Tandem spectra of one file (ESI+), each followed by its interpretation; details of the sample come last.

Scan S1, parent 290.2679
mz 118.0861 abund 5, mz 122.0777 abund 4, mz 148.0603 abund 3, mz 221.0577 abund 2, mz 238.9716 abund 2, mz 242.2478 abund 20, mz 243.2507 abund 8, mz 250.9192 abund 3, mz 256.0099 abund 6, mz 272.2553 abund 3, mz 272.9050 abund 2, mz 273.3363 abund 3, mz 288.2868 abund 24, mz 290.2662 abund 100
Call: Tentative composition C16H36NO3+. It comes off at 6.9 min.

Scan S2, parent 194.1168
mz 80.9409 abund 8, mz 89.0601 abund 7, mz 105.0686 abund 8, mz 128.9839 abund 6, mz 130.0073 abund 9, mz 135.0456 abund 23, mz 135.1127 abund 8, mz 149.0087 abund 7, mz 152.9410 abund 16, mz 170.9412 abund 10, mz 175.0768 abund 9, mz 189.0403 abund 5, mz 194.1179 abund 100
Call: Tentative composition C11H16NO2+. It comes off at 6.9 min.

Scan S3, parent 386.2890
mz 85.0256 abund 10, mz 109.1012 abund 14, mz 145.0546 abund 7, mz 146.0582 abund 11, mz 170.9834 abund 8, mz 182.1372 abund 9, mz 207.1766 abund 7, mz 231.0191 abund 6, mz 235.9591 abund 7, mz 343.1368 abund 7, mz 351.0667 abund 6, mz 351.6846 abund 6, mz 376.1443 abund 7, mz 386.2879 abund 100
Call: Tentative composition C21H40NO5+. It comes off at 6.9 min.

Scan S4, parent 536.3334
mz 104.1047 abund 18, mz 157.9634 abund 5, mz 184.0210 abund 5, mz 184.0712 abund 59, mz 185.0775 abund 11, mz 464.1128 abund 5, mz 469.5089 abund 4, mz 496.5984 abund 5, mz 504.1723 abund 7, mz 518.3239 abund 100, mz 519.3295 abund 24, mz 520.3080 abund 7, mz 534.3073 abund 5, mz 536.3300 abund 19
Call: C26H51NO8P+; most likely C26H50NO8P as [M+H]+. No structure assigned. Likely class: Glycerophospholipids. It comes off at 6.9 min.
Peak assignments: 536.3300 C26H51NO8P+ (precursor); 518.3239 C26H49NO7P+ (H2O lost); 184.0712 C5H15NO4P+; 157.9634 C4HNO4P+

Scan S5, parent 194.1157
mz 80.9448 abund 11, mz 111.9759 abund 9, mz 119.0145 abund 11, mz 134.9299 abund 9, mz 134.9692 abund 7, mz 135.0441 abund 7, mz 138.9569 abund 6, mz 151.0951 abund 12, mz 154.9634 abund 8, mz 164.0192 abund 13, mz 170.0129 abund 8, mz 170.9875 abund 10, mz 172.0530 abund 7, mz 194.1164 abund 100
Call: Tentative composition C11H16NO2+. This scan alone may not settle the call. It comes off at 6.9 min.

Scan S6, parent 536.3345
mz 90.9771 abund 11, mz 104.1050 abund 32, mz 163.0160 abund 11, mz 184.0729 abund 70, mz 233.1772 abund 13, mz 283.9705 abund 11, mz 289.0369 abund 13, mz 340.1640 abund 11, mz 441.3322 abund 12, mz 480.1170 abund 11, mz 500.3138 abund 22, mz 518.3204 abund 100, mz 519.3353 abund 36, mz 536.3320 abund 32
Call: C26H51NO8P+; most likely C26H50NO8P as [M+H]+. No structure assigned. Likely class: Glycerophospholipids. This scan alone may not settle the call. It comes off at 6.9 min.
Peak assignments: 536.3320 C26H51NO8P+ (precursor); 518.3204 C26H49NO7P+ (H2O lost); 500.3138 C26H47NO6P+ (2 H2O lost); 104.1050 C5H14NO+

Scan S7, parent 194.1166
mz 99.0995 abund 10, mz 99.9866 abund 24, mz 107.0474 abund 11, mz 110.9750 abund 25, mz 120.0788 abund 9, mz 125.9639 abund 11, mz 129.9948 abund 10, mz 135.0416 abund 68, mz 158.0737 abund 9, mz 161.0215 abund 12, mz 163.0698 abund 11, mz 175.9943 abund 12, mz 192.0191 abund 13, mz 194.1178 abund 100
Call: C11H16NO2+; most likely C11H15NO2 as [M+H]+. No structure assigned. Some main peaks are unassigned, so the spectrum may be mixed. It comes off at 7.0 min.

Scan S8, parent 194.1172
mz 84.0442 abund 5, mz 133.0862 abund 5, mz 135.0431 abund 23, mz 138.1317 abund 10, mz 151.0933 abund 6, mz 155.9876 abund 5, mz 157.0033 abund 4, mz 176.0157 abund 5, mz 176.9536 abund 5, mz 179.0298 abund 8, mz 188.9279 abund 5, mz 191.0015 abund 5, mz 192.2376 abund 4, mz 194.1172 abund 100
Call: C11H16NO2+; most likely C11H15NO2 as [M+H]+. No structure assigned. It comes off at 7.0 min.

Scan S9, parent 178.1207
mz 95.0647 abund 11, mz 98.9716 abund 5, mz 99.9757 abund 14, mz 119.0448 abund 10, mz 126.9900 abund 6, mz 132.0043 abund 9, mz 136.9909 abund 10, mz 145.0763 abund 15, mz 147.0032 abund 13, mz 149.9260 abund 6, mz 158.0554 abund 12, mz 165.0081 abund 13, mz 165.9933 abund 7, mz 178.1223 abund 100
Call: Tentative composition C11H16NO+. This scan alone may not settle the call. It comes off at 7.0 min.

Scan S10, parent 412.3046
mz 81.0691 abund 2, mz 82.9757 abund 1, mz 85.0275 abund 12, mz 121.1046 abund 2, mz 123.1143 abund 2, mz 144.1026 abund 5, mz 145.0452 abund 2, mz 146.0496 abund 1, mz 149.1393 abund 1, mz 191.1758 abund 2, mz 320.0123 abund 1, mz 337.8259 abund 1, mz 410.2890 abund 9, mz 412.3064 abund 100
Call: Tentative composition C23H42NO5+. It comes off at 7.1 min.

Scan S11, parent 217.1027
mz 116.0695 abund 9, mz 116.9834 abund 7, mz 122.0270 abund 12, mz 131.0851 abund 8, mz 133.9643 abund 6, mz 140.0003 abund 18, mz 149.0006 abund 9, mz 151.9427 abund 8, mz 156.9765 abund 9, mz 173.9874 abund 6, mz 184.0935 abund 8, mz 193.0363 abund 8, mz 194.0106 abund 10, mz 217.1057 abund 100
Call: Small ions: 131.0851 C10H11+. No formula scored well. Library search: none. It comes off at 7.1 min.

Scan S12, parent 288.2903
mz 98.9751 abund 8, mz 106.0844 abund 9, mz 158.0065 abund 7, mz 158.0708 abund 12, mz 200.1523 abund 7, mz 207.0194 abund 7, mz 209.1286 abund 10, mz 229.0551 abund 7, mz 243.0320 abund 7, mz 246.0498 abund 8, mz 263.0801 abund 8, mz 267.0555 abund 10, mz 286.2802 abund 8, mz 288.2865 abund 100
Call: Tentative composition C17H38NO2+. This scan alone may not settle the call. It comes off at 7.1 min.

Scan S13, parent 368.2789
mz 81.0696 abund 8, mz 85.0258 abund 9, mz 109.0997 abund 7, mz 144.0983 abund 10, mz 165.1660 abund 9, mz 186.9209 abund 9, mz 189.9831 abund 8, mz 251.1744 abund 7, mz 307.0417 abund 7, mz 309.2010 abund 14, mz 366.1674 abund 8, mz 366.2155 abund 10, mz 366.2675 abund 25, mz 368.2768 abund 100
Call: Tentative composition C21H38NO4+. It comes off at 7.1 min.

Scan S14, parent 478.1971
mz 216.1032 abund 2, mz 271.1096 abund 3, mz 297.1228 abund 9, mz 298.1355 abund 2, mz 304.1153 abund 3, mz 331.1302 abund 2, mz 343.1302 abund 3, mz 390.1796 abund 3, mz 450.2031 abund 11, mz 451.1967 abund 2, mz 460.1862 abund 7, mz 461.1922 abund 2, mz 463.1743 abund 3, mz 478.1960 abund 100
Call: Neutral losses: H2O to 460.1862, C6H12O6 to 298.1355. Ranked ion formulas (unconfirmed): C24H33NO7P+ (score 0.75, explains 96%). Top candidate: [M+H]+ of C24H32NO7P. If C24H33NO7P+: fragments: 460.1862 C24H31NO6P+, 450.2031 C23H33NO6P+, 390.1796 C21H29NO4P+. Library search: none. It comes off at 7.1 min.

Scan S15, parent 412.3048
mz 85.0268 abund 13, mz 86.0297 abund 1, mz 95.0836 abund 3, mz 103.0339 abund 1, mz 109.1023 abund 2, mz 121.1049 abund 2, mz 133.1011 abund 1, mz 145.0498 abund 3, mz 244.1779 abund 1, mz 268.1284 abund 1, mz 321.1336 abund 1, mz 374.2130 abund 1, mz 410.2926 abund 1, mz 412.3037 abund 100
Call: Tentative composition C23H42NO5+. It comes off at 7.1 min.
Peak assignments: 412.3037 C23H42NO5+ (precursor); 133.1011 C10H13+; 95.0836 C7H11+; 85.0268 C4H5O2+

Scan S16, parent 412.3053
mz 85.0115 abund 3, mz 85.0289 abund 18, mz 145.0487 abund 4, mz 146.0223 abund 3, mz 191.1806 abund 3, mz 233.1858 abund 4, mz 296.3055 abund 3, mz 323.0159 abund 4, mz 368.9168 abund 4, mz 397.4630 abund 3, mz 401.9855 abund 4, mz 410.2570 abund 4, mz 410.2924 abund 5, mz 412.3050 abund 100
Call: Tentative composition C23H42NO5+. It comes off at 7.1 min.

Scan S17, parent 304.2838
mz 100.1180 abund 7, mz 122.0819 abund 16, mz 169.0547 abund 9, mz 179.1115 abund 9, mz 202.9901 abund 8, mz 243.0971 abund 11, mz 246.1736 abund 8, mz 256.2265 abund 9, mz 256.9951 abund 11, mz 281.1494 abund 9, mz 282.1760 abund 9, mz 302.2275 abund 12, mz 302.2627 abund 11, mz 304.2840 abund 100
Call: Tentative composition C17H38NO3+. It comes off at 7.1 min.

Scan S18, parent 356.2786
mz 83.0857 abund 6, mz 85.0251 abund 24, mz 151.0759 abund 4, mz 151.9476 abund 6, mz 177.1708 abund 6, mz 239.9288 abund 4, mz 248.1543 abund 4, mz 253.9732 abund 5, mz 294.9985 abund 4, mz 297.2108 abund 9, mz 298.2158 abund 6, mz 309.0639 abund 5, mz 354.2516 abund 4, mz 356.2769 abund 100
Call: Tentative composition C20H38NO4+. It comes off at 7.1 min.

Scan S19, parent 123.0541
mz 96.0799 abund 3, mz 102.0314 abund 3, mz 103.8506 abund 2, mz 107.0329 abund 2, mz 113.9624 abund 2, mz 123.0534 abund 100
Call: Tentative composition C6H7N2O+. It comes off at 7.2 min.

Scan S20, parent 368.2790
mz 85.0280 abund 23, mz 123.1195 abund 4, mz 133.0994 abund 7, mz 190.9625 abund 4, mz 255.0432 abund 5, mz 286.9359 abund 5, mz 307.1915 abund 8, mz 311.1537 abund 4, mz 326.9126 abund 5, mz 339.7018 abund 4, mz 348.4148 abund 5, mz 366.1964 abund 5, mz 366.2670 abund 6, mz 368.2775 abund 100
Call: Tentative composition C21H38NO4+. It comes off at 7.2 min.

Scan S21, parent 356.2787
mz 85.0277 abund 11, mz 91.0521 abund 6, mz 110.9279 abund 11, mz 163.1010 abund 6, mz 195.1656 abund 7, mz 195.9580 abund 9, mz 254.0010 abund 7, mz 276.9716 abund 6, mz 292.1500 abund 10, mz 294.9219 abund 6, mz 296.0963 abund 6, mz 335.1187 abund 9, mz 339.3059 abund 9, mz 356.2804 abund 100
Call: Small ions: 85.0277 C4H5O2+. No formula scored well. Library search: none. It comes off at 7.2 min.

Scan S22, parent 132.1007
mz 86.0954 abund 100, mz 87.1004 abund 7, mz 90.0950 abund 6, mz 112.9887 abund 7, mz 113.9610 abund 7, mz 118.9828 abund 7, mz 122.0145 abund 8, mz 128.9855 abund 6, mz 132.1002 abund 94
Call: C6H14NO2+; most likely C6H13NO2 as [M+H]+. No structure assigned. Likely class: Carboxylic acids and derivatives. This scan alone may not settle the call. It comes off at 7.2 min.
Peak assignments: 132.1002 C6H14NO2+ (precursor); 86.0954 C5H12N+ (CH2O2 lost)
Candidates for C6H13NO2 [M+H]+, with the chance of each: Leucine, CC(C)CC(N)C(=O)O (0.45); Isoleucine, CCC(C)C(N)C(=O)O (0.05); other (0.50)

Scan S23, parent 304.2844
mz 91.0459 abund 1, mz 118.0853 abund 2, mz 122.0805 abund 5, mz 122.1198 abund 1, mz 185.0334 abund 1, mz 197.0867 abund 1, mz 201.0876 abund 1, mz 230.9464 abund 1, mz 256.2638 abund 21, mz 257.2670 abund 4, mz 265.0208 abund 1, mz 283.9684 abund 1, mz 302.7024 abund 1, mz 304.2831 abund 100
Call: Tentative composition C17H38NO3+. This scan alone may not settle the call. It comes off at 7.2 min.

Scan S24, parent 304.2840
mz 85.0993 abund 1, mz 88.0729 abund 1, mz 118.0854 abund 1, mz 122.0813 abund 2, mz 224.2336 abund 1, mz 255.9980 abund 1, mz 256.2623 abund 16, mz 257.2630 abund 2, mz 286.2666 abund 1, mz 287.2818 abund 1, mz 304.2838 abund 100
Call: Tentatively N,N-bis(2-hydroxyethyl)tridecan-1-amine oxide, CCCCCCCCCCCCC[N+]([O-])(CCO)CCO or a related isomer (C17H37NO3, [M+H]+). Likely class: Organonitrogen compounds. It comes off at 7.3 min.
Peak assignments: 304.2838 C17H38NO3+ (precursor); 256.2623 C16H34NO+ (CH4O2 lost); 122.0813 C4H12NO3+; 118.0854 C5H12NO2+; 85.0993 C6H13+
Candidates for C17H37NO3 [M+H]+, with the chance of each: N,N-bis(2-hydroxyethyl)tridecan-1-amine oxide, CCCCCCCCCCCCC[N+]([O-])(CCO)CCO (0.40); other (0.60)

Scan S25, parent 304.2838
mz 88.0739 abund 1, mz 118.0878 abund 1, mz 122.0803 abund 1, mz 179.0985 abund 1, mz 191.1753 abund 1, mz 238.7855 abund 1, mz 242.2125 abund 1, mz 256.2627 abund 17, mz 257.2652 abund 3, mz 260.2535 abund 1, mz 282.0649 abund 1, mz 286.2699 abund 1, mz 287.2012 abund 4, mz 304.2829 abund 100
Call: C17H38NO3+; most likely C17H37NO3 as [M+H]+. No structure assigned. It comes off at 7.3 min.
Peak assignments: 304.2829 C17H38NO3+ (precursor); 286.2699 C17H36NO2+ (H2O lost); 256.2627 C16H34NO+ (CH4O2 lost); 122.0803 C4H12NO3+; 88.0739 C4H10NO+

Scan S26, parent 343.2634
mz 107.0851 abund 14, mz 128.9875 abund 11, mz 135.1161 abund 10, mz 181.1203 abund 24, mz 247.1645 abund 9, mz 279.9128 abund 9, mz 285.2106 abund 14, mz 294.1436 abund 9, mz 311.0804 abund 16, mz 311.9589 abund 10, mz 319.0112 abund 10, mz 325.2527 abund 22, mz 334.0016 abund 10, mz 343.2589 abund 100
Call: Tentative composition C23H35O2+. It comes off at 7.3 min.

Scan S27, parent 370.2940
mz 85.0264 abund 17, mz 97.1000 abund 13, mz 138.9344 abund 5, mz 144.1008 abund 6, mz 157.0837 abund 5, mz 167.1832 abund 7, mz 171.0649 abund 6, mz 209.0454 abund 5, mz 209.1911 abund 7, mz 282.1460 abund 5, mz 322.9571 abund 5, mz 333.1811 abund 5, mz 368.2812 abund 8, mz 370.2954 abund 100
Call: Tentative composition C21H40NO4+. It comes off at 7.4 min.

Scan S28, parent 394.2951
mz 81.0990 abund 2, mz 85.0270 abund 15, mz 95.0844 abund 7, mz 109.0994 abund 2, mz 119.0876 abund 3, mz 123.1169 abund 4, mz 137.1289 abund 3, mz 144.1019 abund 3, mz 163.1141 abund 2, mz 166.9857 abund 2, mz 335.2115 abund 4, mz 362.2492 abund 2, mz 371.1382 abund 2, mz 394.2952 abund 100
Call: Tentative composition C23H40NO4+. It comes off at 7.4 min.
Peak assignments: 394.2952 C23H40NO4+ (precursor); 144.1019 C7H14NO2+; 123.1169 C9H15+; 109.0994 C8H13+; 95.0844 C7H11+; 85.0270 C4H5O2+

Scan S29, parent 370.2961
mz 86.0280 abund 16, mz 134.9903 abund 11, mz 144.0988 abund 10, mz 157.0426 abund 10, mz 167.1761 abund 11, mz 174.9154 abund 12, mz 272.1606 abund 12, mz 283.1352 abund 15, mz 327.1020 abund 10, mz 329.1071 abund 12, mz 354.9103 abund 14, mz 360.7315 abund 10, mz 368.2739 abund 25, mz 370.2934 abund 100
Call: Tentative composition C21H40NO4+. This scan alone may not settle the call. Some main peaks are unassigned, so the spectrum may be mixed. It comes off at 7.4 min.

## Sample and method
Organism or sample type: Mus musculus
Mass spectrometer: Bruker impact HD (Q-TOF)
Study design: Untargeted metabolomics of maternal and fetal samples from mice at embryonic day 15.5 in a maternal immune stimulation (MIA) pregnancy model.
Time: embryonic day 15.5
Title: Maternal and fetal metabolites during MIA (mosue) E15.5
